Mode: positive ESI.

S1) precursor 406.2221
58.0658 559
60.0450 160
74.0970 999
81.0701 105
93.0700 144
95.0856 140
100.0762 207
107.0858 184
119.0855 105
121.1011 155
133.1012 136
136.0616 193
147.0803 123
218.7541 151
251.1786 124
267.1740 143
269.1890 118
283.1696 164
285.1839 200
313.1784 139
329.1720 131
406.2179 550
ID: Fragments with one fitting formula: 147.0803 C10H11O+, 119.0855 C9H11+, 107.0858 C8H11+, 100.0762 C5H10NO+, 95.0856 C7H11+, 93.0700 C7H9+, 81.0701 C6H9+. Retention time: 192 s.

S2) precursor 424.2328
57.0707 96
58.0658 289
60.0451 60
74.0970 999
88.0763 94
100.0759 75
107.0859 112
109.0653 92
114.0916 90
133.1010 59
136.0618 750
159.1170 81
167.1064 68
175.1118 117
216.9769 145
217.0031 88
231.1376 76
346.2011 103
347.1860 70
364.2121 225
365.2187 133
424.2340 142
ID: Ion formula probably C22H34NO7+. (p = 0.77). Retention time: 193 s.
Peak assignments: 424.2340 C22H34NO7+ precursor; 364.2121 C20H30NO5+ (loss of C2H4O2); 347.1860 C20H27O5+ (loss of C2H7NO2); 346.2011 C20H28NO4+ (loss of C2H6O3); 231.1376 C15H19O2+ (loss of C7H15NO5); 175.1118 C12H15O+; 167.1064 C10H15O2+; 114.0916 C6H12NO+; 109.0653 C7H9O+; 107.0859 C8H11+; 100.0759 C5H10NO+; 88.0763 C4H10NO+; 74.0970 C4H12N+; 60.0451 C2H6NO+; 58.0658 C3H8N+; 57.0707 C4H9+

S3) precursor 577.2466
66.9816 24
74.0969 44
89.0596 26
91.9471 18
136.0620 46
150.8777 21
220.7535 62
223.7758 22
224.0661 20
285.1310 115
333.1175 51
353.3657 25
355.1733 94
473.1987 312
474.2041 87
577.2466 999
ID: Fragments with one fitting formula: 89.0596 C4H9O2+, 74.0969 C4H12N+. Retention time: 193 s.

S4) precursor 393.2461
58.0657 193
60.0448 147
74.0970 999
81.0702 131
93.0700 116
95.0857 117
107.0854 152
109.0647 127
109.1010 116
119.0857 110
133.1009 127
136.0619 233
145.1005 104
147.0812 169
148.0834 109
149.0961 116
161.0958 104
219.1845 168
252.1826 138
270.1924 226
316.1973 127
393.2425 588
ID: Ion formula C22H34NO5+; adduct and structure open. What was isolated is the M+1 isotope of that ion. (p = 0.96). Retention time: 194 s.

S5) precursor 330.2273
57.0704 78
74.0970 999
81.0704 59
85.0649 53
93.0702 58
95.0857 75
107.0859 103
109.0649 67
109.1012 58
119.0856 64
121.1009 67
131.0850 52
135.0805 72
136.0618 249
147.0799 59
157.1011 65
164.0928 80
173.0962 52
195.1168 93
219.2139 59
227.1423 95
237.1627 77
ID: Ion formula probably C17H32NO5+. (p = 0.79). Retention time: 194 s.
Peak assignments: 227.1423 C16H19O+ (loss of CH13NO4); 173.0962 C12H13O+ (loss of C5H19NO4); 164.0928 C6H14NO4+ (loss of C11H18O); 147.0799 C10H11O+ (loss of C7H21NO4); 135.0805 C9H11O+ (loss of C8H21NO4); 119.0856 C9H11+; 109.1012 C8H13+; 109.0649 C7H9O+; 107.0859 C8H11+; 95.0857 C7H11+; 93.0702 C7H9+; 85.0649 C5H9O+; 81.0704 C6H9+; 57.0704 C4H9+

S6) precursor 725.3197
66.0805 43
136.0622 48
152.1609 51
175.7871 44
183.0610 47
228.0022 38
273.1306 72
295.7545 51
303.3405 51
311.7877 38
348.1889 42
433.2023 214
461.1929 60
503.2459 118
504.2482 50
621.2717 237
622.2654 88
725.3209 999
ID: Not annotated. Retention time: 194 s.

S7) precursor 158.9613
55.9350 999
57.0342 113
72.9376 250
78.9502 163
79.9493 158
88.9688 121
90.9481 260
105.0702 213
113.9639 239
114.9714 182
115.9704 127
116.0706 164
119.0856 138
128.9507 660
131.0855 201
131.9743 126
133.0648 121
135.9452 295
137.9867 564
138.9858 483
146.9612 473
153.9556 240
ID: Likely inorganic or metal-containing ion. (p = 0.80). Retention time: 195 s.

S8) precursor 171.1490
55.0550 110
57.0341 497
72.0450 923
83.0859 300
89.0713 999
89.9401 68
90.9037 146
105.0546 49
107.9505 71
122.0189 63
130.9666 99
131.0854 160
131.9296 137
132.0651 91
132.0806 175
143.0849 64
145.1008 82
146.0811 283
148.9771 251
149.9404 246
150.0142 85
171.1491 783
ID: Likely formula C9H18N2O ([M+H]+, ion C9H19N2O+). (p = 0.72). Retention time: 195 s.
Peak assignments: 171.1491 C9H19N2O+ precursor; 89.0713 C3H9N2O+ (loss of C6H10); 83.0859 C6H11+ (loss of C3H8N2O); 72.0450 C3H6NO+ (loss of C6H13N); 57.0341 C3H5O+ (loss of C6H14N2); 55.0550 C4H7+ (loss of C5H12N2O)

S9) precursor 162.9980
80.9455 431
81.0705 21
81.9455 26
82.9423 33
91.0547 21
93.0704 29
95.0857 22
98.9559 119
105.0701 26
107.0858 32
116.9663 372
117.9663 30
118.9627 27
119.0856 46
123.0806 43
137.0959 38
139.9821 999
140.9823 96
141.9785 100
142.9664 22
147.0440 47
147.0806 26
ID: Likely inorganic or metal-containing ion. (p = 0.80). Retention time: 196 s.

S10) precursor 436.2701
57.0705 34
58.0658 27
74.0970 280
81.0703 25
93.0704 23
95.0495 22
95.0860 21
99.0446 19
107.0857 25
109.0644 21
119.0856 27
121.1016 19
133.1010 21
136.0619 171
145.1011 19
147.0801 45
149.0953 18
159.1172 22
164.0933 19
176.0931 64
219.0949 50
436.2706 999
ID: Ranked ion formulas (unconfirmed): C25H34N5O2+ (76% of fragment height). Fragments with one fitting formula: 164.0933 C7H10N5+, 119.0856 C9H11+, 107.0857 C8H11+, 99.0446 C5H7O2+, 95.0860 C7H11+, 95.0495 C6H7O+, 93.0704 C7H9+, 81.0703 C6H9+, 74.0970 C4H12N+. Retention time: 197 s.

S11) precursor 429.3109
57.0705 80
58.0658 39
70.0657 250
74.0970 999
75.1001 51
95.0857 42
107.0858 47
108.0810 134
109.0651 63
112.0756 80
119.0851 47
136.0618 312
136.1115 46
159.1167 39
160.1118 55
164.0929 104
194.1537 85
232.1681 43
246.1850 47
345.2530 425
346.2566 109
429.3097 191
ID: Fragments with one fitting formula: 164.0929 C7H10N5+, 112.0756 C6H10NO+, 109.0651 C7H9O+, 108.0810 C7H10N+, 74.0970 C4H12N+, 70.0657 C4H8N+. Retention time: 197 s.

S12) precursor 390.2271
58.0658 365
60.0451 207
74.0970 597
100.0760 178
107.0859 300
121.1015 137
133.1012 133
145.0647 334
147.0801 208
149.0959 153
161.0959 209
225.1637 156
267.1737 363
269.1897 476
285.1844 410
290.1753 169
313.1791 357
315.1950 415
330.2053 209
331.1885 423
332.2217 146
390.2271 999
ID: Ion formula probably C22H32NO5+. (p = 0.67). Retention time: 198 s.
Peak assignments: 390.2271 C22H32NO5+ precursor; 332.2217 C20H30NO3+ (loss of C2H2O2); 315.1950 C20H27O3+ (loss of C2H5NO2); 290.1753 C17H24NO3+ (loss of C5H8O2); 285.1844 C19H25O2+ (loss of C3H7NO3); 269.1897 C19H25O+ (loss of C3H7NO4); 267.1737 C19H23O+ (loss of C3H9NO4); 225.1637 C17H21+ (loss of C5H11NO5); 161.0959 C11H13O+; 149.0959 C10H13O+; 147.0801 C10H11O+; 145.0647 C10H9O+; 107.0859 C8H11+; 100.0760 C5H10NO+; 74.0970 C4H12N+; 60.0451 C2H6NO+; 58.0658 C3H8N+

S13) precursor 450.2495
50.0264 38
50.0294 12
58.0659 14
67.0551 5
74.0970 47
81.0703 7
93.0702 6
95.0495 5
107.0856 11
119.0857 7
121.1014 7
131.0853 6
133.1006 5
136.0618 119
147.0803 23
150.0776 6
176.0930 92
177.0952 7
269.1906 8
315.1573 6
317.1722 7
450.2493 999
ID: Fragments with one fitting formula: 150.0776 C6H8N5+, 147.0803 C10H11O+, 119.0857 C9H11+, 107.0856 C8H11+, 93.0702 C7H9+, 81.0703 C6H9+. Retention time: 198 s.

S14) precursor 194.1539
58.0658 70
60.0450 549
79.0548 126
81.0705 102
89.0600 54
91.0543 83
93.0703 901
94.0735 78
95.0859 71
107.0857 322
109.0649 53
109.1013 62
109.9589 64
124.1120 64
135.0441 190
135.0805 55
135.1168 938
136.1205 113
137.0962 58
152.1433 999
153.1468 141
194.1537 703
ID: Likely formula C12H19NO ([M+H]+, ion C12H20NO+). (p = 0.79). Retention time: 198 s.
Peak assignments: 194.1537 C12H20NO+ precursor; 152.1433 C10H18N+ (loss of C2H2O); 137.0962 C9H13O+ (loss of C3H7N); 135.0805 C9H11O+ (loss of C3H9N); 124.1120 C8H14N+ (loss of C4H6O); 109.1013 C8H13+ (loss of C4H7NO); 109.0649 C7H9O+ (loss of C5H11N); 107.0857 C8H11+ (loss of C4H9NO); 95.0859 C7H11+ (loss of C5H9NO); 93.0703 C7H9+ (loss of C5H11NO); 91.0543 C7H7+ (loss of C5H13NO); 81.0705 C6H9+ (loss of C6H11NO); 79.0548 C6H7+ (loss of C6H13NO); 60.0450 C2H6NO+ (loss of C10H14); 58.0658 C3H8N+ (loss of C9H12O)

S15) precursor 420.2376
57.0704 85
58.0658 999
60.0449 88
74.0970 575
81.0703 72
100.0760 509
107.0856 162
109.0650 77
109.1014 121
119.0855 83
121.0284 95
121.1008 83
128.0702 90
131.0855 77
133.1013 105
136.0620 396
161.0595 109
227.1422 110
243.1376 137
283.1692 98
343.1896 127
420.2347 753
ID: Fragments with one fitting formula: 119.0855 C9H11+, 109.1014 C8H13+, 109.0650 C7H9O+, 107.0856 C8H11+, 100.0760 C5H10NO+, 81.0703 C6H9+, 60.0449 C2H6NO+, 57.0704 C4H9+. Retention time: 198 s.

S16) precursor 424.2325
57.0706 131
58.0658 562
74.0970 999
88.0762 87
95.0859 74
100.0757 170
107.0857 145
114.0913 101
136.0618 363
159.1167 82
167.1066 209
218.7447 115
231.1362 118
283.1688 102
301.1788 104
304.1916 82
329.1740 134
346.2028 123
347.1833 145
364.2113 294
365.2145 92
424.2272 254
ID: Ion formula probably C22H34NO7+. (p = 0.77). Retention time: 199 s.
Peak assignments: 364.2113 C20H30NO5+ (loss of C2H4O2); 304.1916 C18H26NO3+ (loss of C4H8O4); 283.1688 C19H23O2+ (loss of C3H11NO5); 167.1066 C10H15O2+; 114.0913 C6H12NO+; 107.0857 C8H11+; 100.0757 C5H10NO+; 95.0859 C7H11+; 88.0762 C4H10NO+; 74.0970 C4H12N+; 58.0658 C3H8N+; 57.0706 C4H9+

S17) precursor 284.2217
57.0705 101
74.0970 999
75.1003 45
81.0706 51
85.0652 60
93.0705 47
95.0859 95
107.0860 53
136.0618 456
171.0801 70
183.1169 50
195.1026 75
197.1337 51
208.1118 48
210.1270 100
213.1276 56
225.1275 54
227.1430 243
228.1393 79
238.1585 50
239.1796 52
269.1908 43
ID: Ion formula probably C16H30NO3+. (p = 0.88). Retention time: 199 s.
Peak assignments: 107.0860 C8H11+ (loss of C8H19NO3); 95.0859 C7H11+ (loss of C9H19NO3); 93.0705 C7H9+ (loss of C9H21NO3); 85.0652 C5H9O+ (loss of C11H21NO2); 81.0706 C6H9+; 57.0705 C4H9+

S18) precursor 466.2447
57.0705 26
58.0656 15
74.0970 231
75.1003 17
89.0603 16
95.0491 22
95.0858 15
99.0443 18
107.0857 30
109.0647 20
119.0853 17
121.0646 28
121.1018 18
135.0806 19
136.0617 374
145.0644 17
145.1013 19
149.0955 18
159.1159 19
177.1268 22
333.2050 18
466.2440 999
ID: Fragments with one fitting formula: 135.0806 C9H11O+, 121.0646 C8H9O+, 109.0647 C7H9O+, 107.0857 C8H11+, 95.0491 C6H7O+, 74.0970 C4H12N+. Retention time: 199 s.

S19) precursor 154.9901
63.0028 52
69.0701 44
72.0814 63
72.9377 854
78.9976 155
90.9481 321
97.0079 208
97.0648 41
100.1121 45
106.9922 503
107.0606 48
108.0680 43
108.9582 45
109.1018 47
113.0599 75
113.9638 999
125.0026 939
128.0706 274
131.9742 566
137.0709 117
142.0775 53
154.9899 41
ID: Reads as iron adduct ion (FeC4H7N2O+). (p = 0.90). Retention time: 199 s.

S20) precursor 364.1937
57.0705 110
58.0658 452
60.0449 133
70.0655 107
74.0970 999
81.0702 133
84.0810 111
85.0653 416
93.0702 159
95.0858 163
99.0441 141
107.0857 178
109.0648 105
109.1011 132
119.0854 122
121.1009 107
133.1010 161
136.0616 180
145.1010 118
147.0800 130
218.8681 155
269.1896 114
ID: Fragments with one fitting formula: 119.0854 C9H11+, 109.1011 C8H13+, 109.0648 C7H9O+, 107.0857 C8H11+, 99.0441 C5H7O2+, 95.0858 C7H11+, 93.0702 C7H9+, 85.0653 C5H9O+, 84.0810 C5H10N+, 81.0702 C6H9+, 70.0655 C4H8N+, 60.0449 C2H6NO+. Retention time: 200 s.

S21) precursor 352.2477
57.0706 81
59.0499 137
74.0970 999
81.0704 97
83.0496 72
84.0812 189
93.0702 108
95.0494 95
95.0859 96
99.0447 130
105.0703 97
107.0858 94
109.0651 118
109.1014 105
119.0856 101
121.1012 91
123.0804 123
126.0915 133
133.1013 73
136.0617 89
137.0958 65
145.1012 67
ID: Ion formula probably C20H34NO4+. (p = 0.84). Retention time: 200 s.
Peak assignments: 137.0958 C9H13O+; 123.0804 C8H11O+; 119.0856 C9H11+; 109.1014 C8H13+; 109.0651 C7H9O+; 107.0858 C8H11+; 105.0703 C8H9+; 99.0447 C5H7O2+; 95.0859 C7H11+; 95.0494 C6H7O+; 93.0702 C7H9+; 83.0496 C5H7O+; 81.0704 C6H9+; 59.0499 C3H7O+; 57.0706 C4H9+

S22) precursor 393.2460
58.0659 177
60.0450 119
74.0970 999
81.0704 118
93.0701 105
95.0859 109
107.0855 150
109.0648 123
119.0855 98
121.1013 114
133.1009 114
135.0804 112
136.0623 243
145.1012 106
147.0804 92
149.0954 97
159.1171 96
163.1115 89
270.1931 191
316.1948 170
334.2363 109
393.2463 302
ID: Ion formula probably C22H34NO5+. What was isolated is the M+1 isotope of that ion. (p = 0.90). Retention time: 200 s.

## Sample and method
Source given for the study: environmental samples
MS platform: Q Exactive HF
Preparation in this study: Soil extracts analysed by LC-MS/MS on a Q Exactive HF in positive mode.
Setting: forest
Material: forest soil
Method: positive mode LC-MS/MS, Q Exactive HF
Dataset: Tuebingen Forest Soil Meta-Metabolome
